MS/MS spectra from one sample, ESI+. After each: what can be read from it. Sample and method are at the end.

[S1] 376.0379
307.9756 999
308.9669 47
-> Tentatively Prochloraz, CCCN(CCOc1c(Cl)cc(Cl)cc1Cl)C(=O)n1ccnc1 (C15H16Cl3N3O2, [M+H]+). A better scan would help confirm this. (p = 0.69). Retention 48.0 min. CE 35.
Annotated peaks: 307.9756: C10H9Cl3N3O2+ (C5H8 lost)
Ranked candidates for C15H16Cl3N3O2 [M+H]+: Prochloraz, CCCN(CCOc1c(Cl)cc(Cl)cc1Cl)C(=O)n1ccnc1, p=0.69; not listed, p=0.31

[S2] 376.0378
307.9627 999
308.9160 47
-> Best ion formula, uncertain: C15H17Cl3N3O2+. A better scan would help confirm this. Some main peaks are unassigned, so the spectrum may be mixed. Retention 48.0 min. CE 35.

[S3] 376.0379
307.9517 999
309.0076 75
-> Best ion formula, uncertain: C15H17Cl3N3O2+. A better scan would help confirm this. Some main peaks are unassigned, so the spectrum may be mixed. Retention 48.0 min. CE 35.

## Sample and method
Source given for the study: Cucurbita maxima
Acquired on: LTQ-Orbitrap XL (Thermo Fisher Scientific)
This injection: treatment: raw; organism: Cucurbita maxima; isolate: KDRI2022_SE67_CM0001; tissue: fruit
Data set: LC-MS analysis of boiled squash
